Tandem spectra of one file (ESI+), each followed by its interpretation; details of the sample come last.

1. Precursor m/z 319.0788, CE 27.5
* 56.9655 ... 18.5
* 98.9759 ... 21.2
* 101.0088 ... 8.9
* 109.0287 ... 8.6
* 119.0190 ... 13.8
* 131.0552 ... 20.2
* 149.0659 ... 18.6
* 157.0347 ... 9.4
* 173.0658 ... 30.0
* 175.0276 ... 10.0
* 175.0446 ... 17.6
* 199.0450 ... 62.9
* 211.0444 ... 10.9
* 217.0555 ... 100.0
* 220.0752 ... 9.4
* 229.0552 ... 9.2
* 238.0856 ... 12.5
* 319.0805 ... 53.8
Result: Low-mass fragments fit 109.0287 C6H5O2+.

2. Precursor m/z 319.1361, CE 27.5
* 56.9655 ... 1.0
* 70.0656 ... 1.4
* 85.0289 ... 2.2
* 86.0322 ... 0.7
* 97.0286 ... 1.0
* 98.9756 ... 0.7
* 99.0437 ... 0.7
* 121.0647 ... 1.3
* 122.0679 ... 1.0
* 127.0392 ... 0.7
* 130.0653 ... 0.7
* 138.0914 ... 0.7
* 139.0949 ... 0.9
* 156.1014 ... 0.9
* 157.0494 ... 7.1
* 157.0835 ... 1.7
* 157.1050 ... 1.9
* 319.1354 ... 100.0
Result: Precursor loses C6H10O5 to 157.0835. Low-mass fragments fit 138.0914 C8H12NO+, 130.0653 C9H8N+, 127.0392 C6H7O3+, 97.0286 C5H5O2+, 85.0289 C4H5O2+, 70.0656 C4H8N+. Often a marker: 70.0656 (proline immonium); isomers are possible.

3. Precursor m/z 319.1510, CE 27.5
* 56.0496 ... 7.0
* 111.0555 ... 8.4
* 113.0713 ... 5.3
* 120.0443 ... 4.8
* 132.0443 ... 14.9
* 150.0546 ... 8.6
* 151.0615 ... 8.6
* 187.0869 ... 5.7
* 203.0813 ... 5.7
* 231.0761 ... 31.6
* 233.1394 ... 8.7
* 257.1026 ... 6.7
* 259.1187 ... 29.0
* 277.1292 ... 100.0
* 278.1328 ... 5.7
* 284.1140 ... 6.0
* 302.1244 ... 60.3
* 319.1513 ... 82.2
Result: Precursor loses NH3 to 302.1244. Candidate ion formulas, none certain: C14H19N6O3+ (97% of fragment height). The first would be C14H18N6O3 as [M+H]+. Assuming C14H19N6O3+: assigned ions: 302.1244 C14H16N5O3+, 284.1140 C14H14N5O2+, 277.1292 C13H17N4O3+, 259.1187 C13H15N4O2+, 257.1026 C13H13N4O2+, 233.1394 C12H17N4O+, 231.0761 C12H11N2O3+, 203.0813 C11H11N2O2+, 187.0869 C11H11N2O+, 151.0615 C6H7N4O+, 150.0546 C8H8NO2+, 132.0443 C8H6NO+, 120.0443 C7H6NO+, 113.0713 C5H9N2O+, 111.0555 C5H7N2O+, 56.0496 C3H6N+.

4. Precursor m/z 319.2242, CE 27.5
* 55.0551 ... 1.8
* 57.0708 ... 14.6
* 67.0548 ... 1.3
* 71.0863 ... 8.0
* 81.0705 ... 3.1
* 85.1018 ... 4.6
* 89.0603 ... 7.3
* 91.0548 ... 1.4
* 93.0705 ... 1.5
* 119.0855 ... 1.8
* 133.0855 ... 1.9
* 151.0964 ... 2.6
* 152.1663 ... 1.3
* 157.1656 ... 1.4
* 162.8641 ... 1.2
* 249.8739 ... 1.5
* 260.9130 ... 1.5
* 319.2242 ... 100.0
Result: Low-mass fragments fit 119.0855 C9H11+, 93.0705 C7H9+, 91.0548 C7H7+, 89.0603 C4H9O2+, 85.1018 C6H13+, 81.0705 C6H9+, 71.0863 C5H11+, 67.0548 C5H7+. Often a marker: 89.0603 (polyethylene glycol unit); isomers are possible.

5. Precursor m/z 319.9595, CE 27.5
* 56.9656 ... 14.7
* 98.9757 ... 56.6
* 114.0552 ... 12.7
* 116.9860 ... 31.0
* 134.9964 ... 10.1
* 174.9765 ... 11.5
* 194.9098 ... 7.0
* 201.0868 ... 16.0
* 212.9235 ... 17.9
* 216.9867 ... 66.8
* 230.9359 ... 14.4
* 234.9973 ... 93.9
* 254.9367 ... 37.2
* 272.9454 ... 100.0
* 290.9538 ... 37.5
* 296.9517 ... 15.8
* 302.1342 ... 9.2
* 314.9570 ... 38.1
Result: Reads as inorganic or metal-containing ion.

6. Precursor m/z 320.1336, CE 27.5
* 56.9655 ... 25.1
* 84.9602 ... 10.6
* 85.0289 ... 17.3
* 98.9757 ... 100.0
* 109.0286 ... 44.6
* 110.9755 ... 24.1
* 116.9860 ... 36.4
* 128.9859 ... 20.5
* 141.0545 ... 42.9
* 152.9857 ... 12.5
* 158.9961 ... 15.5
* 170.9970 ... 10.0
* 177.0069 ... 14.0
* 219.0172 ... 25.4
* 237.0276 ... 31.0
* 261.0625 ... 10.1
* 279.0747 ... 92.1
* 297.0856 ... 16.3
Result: The ion is C13H22NO8+. Much of the strong signal is not assigned to this ion.

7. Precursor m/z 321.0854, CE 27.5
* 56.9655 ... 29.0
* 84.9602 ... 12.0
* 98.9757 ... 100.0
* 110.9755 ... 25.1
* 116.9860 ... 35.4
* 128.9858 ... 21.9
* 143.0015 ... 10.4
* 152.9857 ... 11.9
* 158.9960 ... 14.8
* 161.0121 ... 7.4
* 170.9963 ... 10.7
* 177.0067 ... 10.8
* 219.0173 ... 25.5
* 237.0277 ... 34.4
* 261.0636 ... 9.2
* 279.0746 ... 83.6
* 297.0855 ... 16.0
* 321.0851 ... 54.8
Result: Likely calcium adduct ion: CaC11H21O8+.

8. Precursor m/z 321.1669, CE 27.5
* 55.0549 ... 2.2 C4H7+
* 67.0548 ... 3.6 C5H7+
* 69.0705 ... 2.9 C5H9+
* 79.0547 ... 2.7 C6H7+
* 80.9484 ... 1.7
* 81.0704 ... 5.4 C6H9+
* 83.0859 ... 2.0 C6H11+
* 91.0544 ... 2.3 C7H7+
* 93.0703 ... 3.5 C7H9+
* 95.0857 ... 4.0 C7H11+
* 105.0702 ... 2.6 C8H9+
* 109.1014 ... 6.1 C8H13+
* 119.0860 ... 1.9 C9H11+
* 123.0804 ... 3.5 C8H11O+
* 145.1004 ... 2.6 C11H13+
* 151.0753 ... 9.4 C9H11O2+
* 207.1377 ... 3.9 C13H19O2+
* 321.1667 ... 100.0 precursor
Result: Ion C16H26NaO5+, likely [M+Na]+ of C16H26O5; structure open.
Chance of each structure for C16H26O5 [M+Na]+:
  Artemether, COC1OC2OC3(C)CCC4C(C)CCC(C1C)C24OO3: 15%
  CC1CCC2C(C)C(O)OC3OC4(C)CCC1C32COO4: 13%
  CC1CCC2(C)C(C)C(O)OC3OC4(C)CCC1C32OO4: 9%
  other: 63%

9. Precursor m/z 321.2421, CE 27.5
* 55.0186 ... 55.5 C3H3O+
* 55.0550 ... 40.5 C4H7+
* 67.0550 ... 53.0 C5H7+
* 69.0706 ... 39.4 C5H9+
* 79.0548 ... 65.1 C6H7+
* 81.0704 ... 67.1 C6H9+
* 91.0547 ... 43.1 C7H7+
* 93.0703 ... 51.1 C7H9+
* 95.0860 ... 33.4 C7H11+
* 97.0652 ... 100.0 C6H9O+
* 105.0701 ... 56.8 C8H9+
* 107.0857 ... 44.0 C8H11+
* 119.0856 ... 27.3 C9H11+
* 125.0960 ... 27.1 C8H13O+
* 133.1011 ... 34.7 C10H13+
* 149.0960 ... 34.9 C10H13O+
* 275.2003 ... 71.4 C18H27O2+ (loss of C2H6O)
* 321.2421 ... 35.0 precursor
Result: Tentatively the lipid FA 18:4;O ethyl ester (C20H32O3, [M+H]+).

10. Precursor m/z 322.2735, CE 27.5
* 55.0550 ... 5.8 C4H7+
* 62.0608 ... 100.0 C2H8NO+
* 67.0549 ... 17.9 C5H7+
* 69.0705 ... 4.4 C5H9+
* 79.0548 ... 11.4 C6H7+
* 81.0704 ... 19.3 C6H9+
* 91.0548 ... 5.2 C7H7+
* 93.0703 ... 13.6 C7H9+
* 95.0859 ... 15.5 C7H11+
* 107.0859 ... 8.4 C8H11+
* 109.1013 ... 5.7 C8H13+
* 121.1012 ... 5.7 C9H13+
* 322.2736 ... 11.9 precursor
Result: Tentatively the lipid NAE 18:3 (C20H35NO2, [M+H]+).

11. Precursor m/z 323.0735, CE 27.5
* 57.0342 ... 4.0 C3H5O+
* 61.0292 ... 6.1 C2H5O2+
* 69.0342 ... 19.5 C4H5O+
* 81.0340 ... 6.6 C5H5O+
* 85.0289 ... 34.6 C4H5O2+
* 87.0446 ... 4.3 C4H7O2+
* 97.0289 ... 14.8 C5H5O2+
* 109.0289 ... 5.1 C6H5O2+
* 127.0393 ... 5.6 C6H7O3+
* 145.0283 ... 4.3 C9H5O2+
* 160.0390 ... 12.9
* 161.0209 ... 58.5 C7H6NaO3+
* 161.0418 ... 15.9 C4H10NaO5+
* 177.0549 ... 8.1 C10H9O3+
* 185.0418 ... 88.1 C6H10NaO5+
* 203.0523 ... 29.0 C6H12NaO6+
* 323.0737 ... 100.0 precursor
Result: Tentatively Benzoic acid + 1O, O-Hex, O=C(O)c1ccccc1OC1OC(CO)C(O)C(O)C1O or a related isomer (C13H16O8, [M+Na]+). Class: Organooxygen compounds.
Chance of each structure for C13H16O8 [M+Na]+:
  Benzoic acid + 1O, O-Hex, O=C(O)c1ccccc1OC1OC(CO)C(O)C(O)C1O: 13%
  glucosyl salicylate, O=C(OC1OC(CO)C(O)C(O)C1O)c1ccccc1O: 6%
  other: 81%

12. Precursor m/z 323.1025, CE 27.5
* 81.0705 ... 7.6 C6H9+
* 95.0860 ... 5.9
* 237.0656 ... 6.9 C14H9N2O2+ (loss of C4H6O2)
* 249.0659 ... 5.7 C15H9N2O2+ (loss of C3H6O2)
* 250.0731 ... 4.0
* 251.0812 ... 25.4 C15H11N2O2+ (loss of C3H4O2)
* 263.0816 ... 9.1 C16H11N2O2+ (loss of C2H4O2)
* 265.0603 ... 21.1 C15H9N2O3+ (loss of C3H6O)
* 266.0821 ... 11.2 C16H12NO3+ (loss of C2H3NO)
* 267.0761 ... 17.4 C15H11N2O3+ (loss of C3H4O)
* 279.0761 ... 21.7 C16H11N2O3+ (loss of C2H4O)
* 280.0839 ... 22.6 C16H12N2O3+•
* 291.0758 ... 5.2 C17H11N2O3+ (loss of CH4O)
* 293.0549 ... 5.0 C16H9N2O4+ (loss of C2H6)
* 307.0712 ... 4.6 C17H11N2O4+ (loss of CH4)
* 308.0786 ... 100.0 C17H12N2O4+•
* 309.0818 ... 6.8
* 323.1021 ... 85.7 precursor
Result: Ion C18H15N2O4+, likely [M+H]+ of C18H14N2O4; structure open.
Chance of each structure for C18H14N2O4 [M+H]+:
  Hadranthine a, COc1ccc2c(OC)c3c4c(ccnc4c2c1)C(=O)C(=O)N3C: 21%
  2-(3-hydroxy-6-methoxy-1H-indol-2-yl)-6-methoxyindol-3-one, COc1ccc2c(c1)N=C(c1[nH]c3cc(OC)ccc3c1O)C2=O: 8%
  COc1ccc2c(c1)c(OC)c1c3c(ccnc32)C(=O)C(=O)N1C: 8%
  2-(2-hydroxy-5-methoxy-1H-indol-3-yl)-5-methoxyindol-3-one, COc1ccc2c(c1)C(=O)C(c1c(O)[nH]c3ccc(OC)cc13)=N2: 7%
  2-(2-hydroxy-6-methoxy-1H-indol-3-yl)-5-methoxyindol-3-one, COc1ccc2c(c1)C(=O)C(c1c(O)[nH]c3cc(OC)ccc13)=N2: 5%
  other: 51%

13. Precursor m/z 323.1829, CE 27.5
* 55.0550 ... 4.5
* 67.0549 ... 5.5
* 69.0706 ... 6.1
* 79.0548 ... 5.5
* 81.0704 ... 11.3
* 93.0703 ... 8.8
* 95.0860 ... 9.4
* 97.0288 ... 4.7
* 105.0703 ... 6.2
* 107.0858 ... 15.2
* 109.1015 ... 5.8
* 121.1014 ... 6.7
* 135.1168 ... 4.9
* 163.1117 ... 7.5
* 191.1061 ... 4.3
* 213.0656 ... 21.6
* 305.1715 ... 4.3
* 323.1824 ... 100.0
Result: Low-mass fragments fit 135.1168 C10H15+, 121.1014 C9H13+, 109.1015 C8H13+, 107.0858 C8H11+, 105.0703 C8H9+, 97.0288 C5H5O2+, 95.0860 C7H11+, 93.0703 C7H9+, 81.0704 C6H9+, 79.0548 C6H7+, 69.0706 C5H9+, 67.0549 C5H7+, 55.0550 C4H7+.

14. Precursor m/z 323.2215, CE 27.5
* 55.0550 ... 47.8 C4H7+
* 67.0550 ... 81.6 C5H7+
* 69.0706 ... 33.4 C5H9+
* 79.0549 ... 44.7 C6H7+
* 81.0705 ... 100.0 C6H9+
* 83.0497 ... 75.6 C5H7O+
* 91.0547 ... 46.0 C7H7+
* 93.0705 ... 50.4 C7H9+
* 95.0859 ... 61.6 C7H11+
* 105.0701 ... 40.4 C8H9+
* 107.0859 ... 42.7 C8H11+
* 109.1013 ... 41.2 C8H13+
* 121.1013 ... 25.1 C9H13+
* 133.1014 ... 59.2 C10H13+
* 151.1115 ... 36.0 C10H15O+
* 273.1833 ... 24.9
* 291.1953 ... 52.0 C18H27O3+ (loss of CH4O)
* 323.2212 ... 29.3 precursor
Result: Tentatively the lipid FA 18:4;O2 methyl ester (C19H30O4, [M+H]+).

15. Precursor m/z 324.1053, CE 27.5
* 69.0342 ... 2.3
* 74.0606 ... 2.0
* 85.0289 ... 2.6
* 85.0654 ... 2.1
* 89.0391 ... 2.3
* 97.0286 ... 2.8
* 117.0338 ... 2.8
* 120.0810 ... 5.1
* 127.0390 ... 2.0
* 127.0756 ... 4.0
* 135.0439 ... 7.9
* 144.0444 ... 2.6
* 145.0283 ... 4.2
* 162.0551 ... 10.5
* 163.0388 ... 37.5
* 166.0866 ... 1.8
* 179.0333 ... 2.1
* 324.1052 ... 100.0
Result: Low-mass fragments fit 127.0756 C7H11O2+, 127.0390 C6H7O3+, 120.0810 C8H10N+, 97.0286 C5H5O2+, 89.0391 C7H5+, 85.0654 C5H9O+, 85.0289 C4H5O2+, 74.0606 C3H8NO+, 69.0342 C4H5O+. Candidate ion formulas, none certain: C13H19NNaO7+ (100% of fragment height).

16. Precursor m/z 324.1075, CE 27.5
* 61.0293 ... 27.0 C2H5O2+
* 69.0342 ... 43.8 C4H5O+
* 85.0289 ... 36.5 C4H5O2+
* 87.0446 ... 23.9 C4H7O2+
* 97.0288 ... 23.4 C5H5O2+
* 115.0392 ... 19.3 C5H7O3+
* 144.0806 ... 20.2 C10H10N+
* 152.1435 ... 16.9
* 156.0443 ... 23.4 C10H6NO+
* 160.0392 ... 41.6 C9H6NO2+
* 174.0550 ... 18.1 C10H8NO2+
* 184.0392 ... 91.2
* 192.0652 ... 100.0 C10H10NO3+
* 202.0497 ... 73.9 C11H8NO3+
* 204.0654 ... 41.8 C11H10NO3+
* 216.0653 ... 41.1 C12H10NO3+
* 234.0757 ... 62.2 C12H12NO4+ (loss of C3H6O3)
* 324.1067 ... 67.5 precursor
Result: Best ion formula, uncertain: C15H18NO7+.

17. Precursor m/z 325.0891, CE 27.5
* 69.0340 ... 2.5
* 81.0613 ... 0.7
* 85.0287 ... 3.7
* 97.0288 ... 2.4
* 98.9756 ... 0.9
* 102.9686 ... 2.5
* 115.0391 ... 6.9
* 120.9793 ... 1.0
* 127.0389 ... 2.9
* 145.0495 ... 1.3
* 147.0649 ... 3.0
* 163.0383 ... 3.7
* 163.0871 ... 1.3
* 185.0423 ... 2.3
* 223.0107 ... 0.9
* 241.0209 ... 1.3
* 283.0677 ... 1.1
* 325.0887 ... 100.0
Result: Low-mass fragments fit 115.0391 C5H7O3+, 97.0288 C5H5O2+, 85.0287 C4H5O2+, 69.0340 C4H5O+.

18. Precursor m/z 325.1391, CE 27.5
* 69.0342 ... 20.6 C4H5O+
* 81.0341 ... 20.6 C5H5O+
* 89.0391 ... 5.9 C7H5+
* 97.0288 ... 7.5 C5H5O2+
* 99.0445 ... 7.5 C5H7O2+
* 117.0337 ... 7.2 C8H5O+
* 118.0652 ... 7.3 C8H8N+
* 133.0283 ... 6.5 C8H5O2+
* 135.0440 ... 13.1 C8H7O2+
* 145.0283 ... 9.0 C9H5O2+
* 145.0758 ... 8.2 C9H9N2+
* 147.0914 ... 8.9 C9H11N2+
* 163.0388 ... 70.1 C9H7O3+
* 173.0709 ... 13.0 C10H9N2O+
* 175.0866 ... 5.8 C10H11N2O+
* 191.0813 ... 100.0 C10H11N2O2+ (*n1c(=O)c(=O)[nH]c2cc(C)c(C)cc21)
* 307.1280 ... 31.0 C15H19N2O5+ (loss of H2O)
* 325.1386 ... 20.3 precursor
Result: [M+H]+ of C15H20N2O6, probably Quinoxalinedione + 2Methyl +, Cc1cc2[nH]c(=O)c(=O)n(CC(O)C(O)C(O)CO)c2cc1C. Class: Diazanaphthalenes.
Chance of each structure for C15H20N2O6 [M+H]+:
  Quinoxalinedione + 2Methyl +, Cc1cc2[nH]c(=O)c(=O)n(CC(O)C(O)C(O)CO)c2cc1C: 74%
  other: 26%

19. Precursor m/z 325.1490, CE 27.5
* 57.0343 ... 4.1 C3H5O+
* 69.0342 ... 9.2 C4H5O+
* 81.0340 ... 7.2 C5H5O+
* 85.0289 ... 7.2 C4H5O2+
* 89.0391 ... 6.1 C7H5+
* 97.0288 ... 6.8 C5H5O2+
* 99.0444 ... 7.0 C5H7O2+
* 103.0757 ... 15.2 C5H11O2+
* 109.0287 ... 6.3 C6H5O2+
* 117.0336 ... 9.6 C8H5O+
* 117.0912 ... 7.0 C6H13O2+
* 127.0390 ... 13.3 C6H7O3+
* 127.0754 ... 5.6 C7H11O2+
* 135.0440 ... 16.8 C8H7O2+
* 145.0284 ... 12.7 C9H5O2+
* 163.0388 ... 100.0 C9H7O3+
Result: Ion C13H25O9+, likely [M+H]+ of C13H24O9; structure open.

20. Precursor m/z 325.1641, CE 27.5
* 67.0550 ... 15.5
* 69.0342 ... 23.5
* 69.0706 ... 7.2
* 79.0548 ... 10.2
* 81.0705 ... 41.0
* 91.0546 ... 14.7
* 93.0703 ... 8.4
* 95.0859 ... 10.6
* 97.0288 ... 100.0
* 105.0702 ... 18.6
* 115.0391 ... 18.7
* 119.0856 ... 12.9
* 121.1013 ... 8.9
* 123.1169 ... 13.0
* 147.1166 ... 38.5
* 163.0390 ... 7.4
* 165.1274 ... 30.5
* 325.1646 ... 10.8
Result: Candidate ion formulas, none certain: C17H25O6+ (97% of fragment height). The first would be C17H24O6 as [M+H]+. Assuming C17H25O6+: main product ions: 165.1274 C11H17O+, 163.0390 C9H7O3+, 147.1166 C11H15+, 123.1169 C9H15+, 121.1013 C9H13+, 119.0856 C9H11+, 115.0391 C5H7O3+, 105.0702 C8H9+, 97.0288 C5H5O2+, 95.0859 C7H11+, 93.0703 C7H9+, 91.0546 C7H7+, 81.0705 C6H9+, 79.0548 C6H7+, 69.0706 C5H9+, 69.0342 C4H5O+, 67.0550 C5H7+. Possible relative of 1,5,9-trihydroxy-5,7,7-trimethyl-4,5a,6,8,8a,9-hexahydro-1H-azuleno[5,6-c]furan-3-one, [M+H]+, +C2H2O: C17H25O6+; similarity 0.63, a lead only.

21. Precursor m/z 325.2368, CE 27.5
* 67.0549 ... 97.1 C5H7+
* 79.0548 ... 62.6 C6H7+
* 81.0704 ... 100.0 C6H9+
* 91.0547 ... 28.4 C7H7+
* 93.0703 ... 76.2 C7H9+
* 95.0859 ... 63.2 C7H11+
* 105.0701 ... 24.0 C8H9+
* 107.0858 ... 41.2 C8H11+
* 109.1014 ... 40.0 C8H13+
* 121.1012 ... 58.5 C9H13+
* 123.1168 ... 29.5 C9H15+
* 131.0855 ... 26.9 C10H11+
* 135.1167 ... 58.9 C10H15+
* 145.1011 ... 20.1 C11H13+
* 149.1324 ... 22.8 C11H17+
* 159.1168 ... 20.8 C12H15+
* 215.1790 ... 47.4 C16H23+
* 233.1896 ... 60.7 C16H25O+ (loss of C3H8O3)
Result: Probably MG 16:3, C19H32O4, as [M+H]+.

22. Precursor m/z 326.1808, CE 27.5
* 61.0292 ... 6.9 C2H5O2+
* 69.0342 ... 12.6 C4H5O+
* 81.0341 ... 5.8 C5H5O+
* 83.0861 ... 12.2 C6H11+
* 85.0290 ... 56.6 C4H5O2+
* 97.0289 ... 14.0 C5H5O2+
* 98.9846 ... 100.0
* 101.0965 ... 9.3 C6H13O+
* 109.0284 ... 4.5 C6H5O2+
* 127.0390 ... 15.1 C6H7O3+
* 136.0757 ... 9.0
* 145.0495 ... 26.0 C6H9O4+
* 163.0601 ... 5.7 C6H11O5+
* 164.0704 ... 12.7 C9H10NO2+
* 174.9918 ... 13.9
Result: Ion C13H28NO8+, likely [M+NH4]+ of C13H24O8; structure open.

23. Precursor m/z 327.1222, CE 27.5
* 95.0859 ... 6.3 C7H11+
* 98.9845 ... 63.6
* 107.0495 ... 5.2 C7H7O+
* 109.1014 ... 6.4 C8H13+
* 131.0491 ... 6.3 C9H7O+
* 135.0439 ... 10.4 C8H7O2+
* 137.0958 ... 6.2 C9H13O+
* 163.0388 ... 12.0 C9H7O3+
* 174.9919 ... 8.0
* 190.0258 ... 5.9
* 191.0336 ... 100.0 C10H7O4+
* 205.0493 ... 51.1 C11H9O4+
* 219.0652 ... 11.8 C12H11O4+
* 233.0445 ... 5.3 C12H9O5+ (loss of C7H10)
* 285.1118 ... 5.1 C17H17O4+ (loss of C2H2O)
* 299.1277 ... 11.6 C18H19O4+ (loss of CO)
* 309.1115 ... 6.5 C19H17O4+ (loss of H2O)
* 327.1218 ... 14.1 precursor
Result: Best ion formula, uncertain: C19H19O5+.

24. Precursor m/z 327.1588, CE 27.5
* 98.9845 ... 68.5
* 109.1014 ... 7.8 C8H13+
* 121.0648 ... 6.3 C8H9O+
* 162.0310 ... 12.0 C9H6O3+•
* 174.9919 ... 8.0
* 190.0258 ... 20.6 C10H6O4+•
* 205.0493 ... 100.0 C11H9O4+
* 219.0649 ... 7.3 C12H11O4+
* 327.1584 ... 14.2 precursor
Result: Ion C20H23O4+, likely [M+H]+ of C20H22O4; structure open. Class: Coumarins and derivatives.

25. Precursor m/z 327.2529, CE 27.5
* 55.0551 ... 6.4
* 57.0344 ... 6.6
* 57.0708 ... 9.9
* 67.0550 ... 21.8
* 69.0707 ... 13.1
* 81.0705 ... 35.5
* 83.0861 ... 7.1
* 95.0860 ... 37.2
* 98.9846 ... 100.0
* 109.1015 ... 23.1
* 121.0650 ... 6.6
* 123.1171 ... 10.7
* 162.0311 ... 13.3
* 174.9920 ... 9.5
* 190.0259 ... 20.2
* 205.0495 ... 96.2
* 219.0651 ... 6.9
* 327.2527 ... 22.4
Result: The ion is C19H35O4+. Much of the strong signal is not assigned to this ion.

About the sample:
Study organism: Clematis chinensis
Instrument: Q Exactive
Data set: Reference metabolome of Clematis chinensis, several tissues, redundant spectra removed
